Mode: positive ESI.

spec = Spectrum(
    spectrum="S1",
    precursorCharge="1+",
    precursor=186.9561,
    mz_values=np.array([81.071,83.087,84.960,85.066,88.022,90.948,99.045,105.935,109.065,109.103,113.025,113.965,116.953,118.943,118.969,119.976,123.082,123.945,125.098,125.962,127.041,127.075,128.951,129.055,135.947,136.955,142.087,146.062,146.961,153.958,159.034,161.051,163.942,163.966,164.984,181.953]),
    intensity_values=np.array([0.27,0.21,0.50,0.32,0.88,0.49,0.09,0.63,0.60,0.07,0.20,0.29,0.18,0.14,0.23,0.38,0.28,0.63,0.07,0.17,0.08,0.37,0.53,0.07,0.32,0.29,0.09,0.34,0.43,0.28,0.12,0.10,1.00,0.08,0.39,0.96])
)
Likely inorganic or metal-containing ion. This scan alone may not settle the call. RT = 60 s

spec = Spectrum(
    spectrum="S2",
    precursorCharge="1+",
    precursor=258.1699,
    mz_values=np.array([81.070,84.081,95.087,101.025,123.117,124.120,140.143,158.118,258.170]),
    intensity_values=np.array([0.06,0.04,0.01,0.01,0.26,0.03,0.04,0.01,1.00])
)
Ion C13H24NO4+, likely [M+NH4]+ of C13H20O4; structure open. RT = 59 s.
Peaks: 258.170: C13H24NO4+ (precursor); 158.118: C8H16NO2+; 95.087: C7H11+; 81.070: C6H9+

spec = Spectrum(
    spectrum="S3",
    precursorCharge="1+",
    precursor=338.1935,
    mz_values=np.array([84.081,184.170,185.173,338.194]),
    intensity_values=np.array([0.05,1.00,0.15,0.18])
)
Tentatively COC(=O)CCC(=O)OCCN1C(C)(C)CC(O)CC1(C)C or a related isomer (C16H29NO5, [M+Na]+). Another ion of the same compound would help confirm this. RT = 65 s.
Peaks: 338.194: C16H29NNaO5+ (precursor); 184.170: C11H22NO+; 84.081: C5H10N+

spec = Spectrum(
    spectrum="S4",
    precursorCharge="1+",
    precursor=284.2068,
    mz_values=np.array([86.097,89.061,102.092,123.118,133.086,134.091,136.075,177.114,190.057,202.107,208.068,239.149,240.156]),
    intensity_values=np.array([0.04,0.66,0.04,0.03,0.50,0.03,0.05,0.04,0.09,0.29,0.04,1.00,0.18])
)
Ion C12H30NO6+, likely [M+NH4]+ of C12H26O6; structure open. This scan alone may not settle the call. RT = 65 s.
Peaks: 239.149: C10H23O6+ loss of C2H7N; 133.086: C6H13O3+

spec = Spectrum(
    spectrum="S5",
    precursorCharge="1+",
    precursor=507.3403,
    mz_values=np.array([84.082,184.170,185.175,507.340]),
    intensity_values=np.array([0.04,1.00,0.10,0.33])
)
Best ion formula, uncertain: C26H48N2NaO6+. Another ion of the same compound would help confirm this. RT = 69 s.
Peaks: 507.340: C26H48N2NaO6+ (precursor); 184.170: C11H22NO+

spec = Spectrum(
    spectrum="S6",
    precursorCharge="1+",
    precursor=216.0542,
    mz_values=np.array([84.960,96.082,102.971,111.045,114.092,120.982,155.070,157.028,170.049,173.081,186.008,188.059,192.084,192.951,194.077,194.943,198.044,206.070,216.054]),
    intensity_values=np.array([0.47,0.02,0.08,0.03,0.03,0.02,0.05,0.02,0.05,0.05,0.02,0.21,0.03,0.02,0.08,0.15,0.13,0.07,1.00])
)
Likely calcium adduct ion: CaC8H13N2ONa+. RT = 63 s

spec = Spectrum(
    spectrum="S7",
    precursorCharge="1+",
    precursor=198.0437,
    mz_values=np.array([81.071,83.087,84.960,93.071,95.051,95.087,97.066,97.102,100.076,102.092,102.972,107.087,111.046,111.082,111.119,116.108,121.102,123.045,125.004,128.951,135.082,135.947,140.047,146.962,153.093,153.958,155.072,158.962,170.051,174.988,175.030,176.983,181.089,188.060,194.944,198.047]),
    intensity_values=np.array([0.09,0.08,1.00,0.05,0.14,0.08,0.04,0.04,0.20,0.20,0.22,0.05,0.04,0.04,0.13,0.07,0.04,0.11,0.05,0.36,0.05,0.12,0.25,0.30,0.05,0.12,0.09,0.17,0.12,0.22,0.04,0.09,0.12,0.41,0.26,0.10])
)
Fragments with one fitting formula: 123.045 C7H7O2+, 102.092 C5H12NO+, 100.076 C5H10NO+. No formula scored well. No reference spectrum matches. RT = 70 s

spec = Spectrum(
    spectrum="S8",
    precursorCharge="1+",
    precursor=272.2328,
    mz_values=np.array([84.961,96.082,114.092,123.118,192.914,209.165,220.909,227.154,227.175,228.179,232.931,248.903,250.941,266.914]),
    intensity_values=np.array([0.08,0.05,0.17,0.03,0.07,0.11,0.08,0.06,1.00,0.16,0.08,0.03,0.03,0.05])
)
Precursor loses C2H7N to 227.175. Fragments with one fitting formula: 114.092 C6H12NO+. Ranked ion formulas (unconfirmed): C14H30N3O2+, score 0.12. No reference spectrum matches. RT = 59 s

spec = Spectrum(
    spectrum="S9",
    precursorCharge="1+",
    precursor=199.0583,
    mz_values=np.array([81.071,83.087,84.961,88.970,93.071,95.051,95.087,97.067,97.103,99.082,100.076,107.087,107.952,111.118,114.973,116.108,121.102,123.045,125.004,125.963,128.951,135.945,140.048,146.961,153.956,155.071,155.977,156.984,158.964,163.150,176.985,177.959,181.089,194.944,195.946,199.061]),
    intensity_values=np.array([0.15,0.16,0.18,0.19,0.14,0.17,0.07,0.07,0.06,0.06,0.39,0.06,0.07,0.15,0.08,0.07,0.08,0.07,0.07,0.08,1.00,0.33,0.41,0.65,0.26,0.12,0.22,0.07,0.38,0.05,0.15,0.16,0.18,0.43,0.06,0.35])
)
No formula scored well. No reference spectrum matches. RT = 59 s

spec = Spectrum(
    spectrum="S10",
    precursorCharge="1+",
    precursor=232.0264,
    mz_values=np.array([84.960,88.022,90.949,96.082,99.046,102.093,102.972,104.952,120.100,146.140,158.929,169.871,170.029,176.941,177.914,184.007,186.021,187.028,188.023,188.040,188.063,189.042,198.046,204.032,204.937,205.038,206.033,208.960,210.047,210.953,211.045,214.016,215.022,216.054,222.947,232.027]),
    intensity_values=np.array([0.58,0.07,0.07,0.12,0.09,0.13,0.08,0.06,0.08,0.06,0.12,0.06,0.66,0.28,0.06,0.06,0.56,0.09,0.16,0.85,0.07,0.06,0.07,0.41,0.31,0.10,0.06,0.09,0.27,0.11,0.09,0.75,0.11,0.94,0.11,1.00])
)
Precursor loses H2O to 214.016, CO to 204.032, CH2O2 to 186.021. No formula scored well. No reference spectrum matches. RT = 63 s

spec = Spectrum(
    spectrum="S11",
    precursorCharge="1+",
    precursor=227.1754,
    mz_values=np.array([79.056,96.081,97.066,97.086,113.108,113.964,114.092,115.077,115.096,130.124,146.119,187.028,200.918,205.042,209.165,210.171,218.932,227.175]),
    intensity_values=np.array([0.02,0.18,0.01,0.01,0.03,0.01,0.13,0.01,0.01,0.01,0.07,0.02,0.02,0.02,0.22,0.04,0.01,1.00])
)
Best ion formula, uncertain: C12H23N2O2+. This scan alone may not settle the call. RT = 57 s.
Peaks: 227.175: C12H23N2O2+ (precursor); 209.165: C12H21N2O+ loss of H2O; 114.092: C6H12NO+; 113.108: C6H13N2+; 96.081: C6H10N+

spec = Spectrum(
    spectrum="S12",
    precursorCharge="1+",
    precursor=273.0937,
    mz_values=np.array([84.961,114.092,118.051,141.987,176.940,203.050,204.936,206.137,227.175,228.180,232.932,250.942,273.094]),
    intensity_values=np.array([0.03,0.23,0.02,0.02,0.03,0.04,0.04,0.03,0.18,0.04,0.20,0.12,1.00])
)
Likely inorganic or metal-containing ion. This scan alone may not settle the call. RT = 61 s

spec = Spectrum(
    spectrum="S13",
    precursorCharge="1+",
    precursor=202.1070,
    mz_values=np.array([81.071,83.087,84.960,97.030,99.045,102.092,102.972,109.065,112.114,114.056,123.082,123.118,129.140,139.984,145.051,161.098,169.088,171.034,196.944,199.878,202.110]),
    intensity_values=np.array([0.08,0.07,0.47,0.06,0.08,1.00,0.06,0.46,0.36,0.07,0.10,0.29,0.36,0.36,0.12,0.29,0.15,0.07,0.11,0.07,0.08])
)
Best ion formula, uncertain: C9H16NO4+. This scan alone may not settle the call. RT = 71 s

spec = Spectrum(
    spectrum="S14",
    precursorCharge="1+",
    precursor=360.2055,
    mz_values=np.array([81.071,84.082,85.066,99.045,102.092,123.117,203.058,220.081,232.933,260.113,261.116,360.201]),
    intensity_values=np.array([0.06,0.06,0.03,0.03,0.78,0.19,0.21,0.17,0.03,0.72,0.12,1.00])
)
Fragments with one fitting formula: 102.092 C5H12NO+. No formula scored well. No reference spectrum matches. RT = 58 s

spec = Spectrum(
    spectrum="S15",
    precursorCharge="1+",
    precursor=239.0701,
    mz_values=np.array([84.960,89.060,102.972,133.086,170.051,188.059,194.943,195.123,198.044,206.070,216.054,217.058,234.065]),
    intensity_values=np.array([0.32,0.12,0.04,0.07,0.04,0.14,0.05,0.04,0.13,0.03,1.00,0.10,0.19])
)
Likely calcium adduct ion: CaC9H15N2O3+. RT = 66 s

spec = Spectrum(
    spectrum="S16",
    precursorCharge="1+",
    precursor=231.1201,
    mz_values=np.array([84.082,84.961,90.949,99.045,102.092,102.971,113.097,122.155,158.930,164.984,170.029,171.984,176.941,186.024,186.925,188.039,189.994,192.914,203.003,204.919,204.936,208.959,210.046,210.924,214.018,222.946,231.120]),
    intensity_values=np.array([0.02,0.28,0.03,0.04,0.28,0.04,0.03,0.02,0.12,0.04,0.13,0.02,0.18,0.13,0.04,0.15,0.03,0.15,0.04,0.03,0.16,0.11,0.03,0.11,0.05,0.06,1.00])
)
Composition C9H20NaO5+; not identified further. Another ion of the same compound would help confirm this. Some main peaks are unassigned, so the spectrum may be mixed. RT = 70 s

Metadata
Listed for the study as a whole: Homo sapiens, environmental samples
Acquired on: Orbitrap (Q-Exactive)
Preparation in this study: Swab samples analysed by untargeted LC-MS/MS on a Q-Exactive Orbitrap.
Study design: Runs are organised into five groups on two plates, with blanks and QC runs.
Sample metadata: material: swab
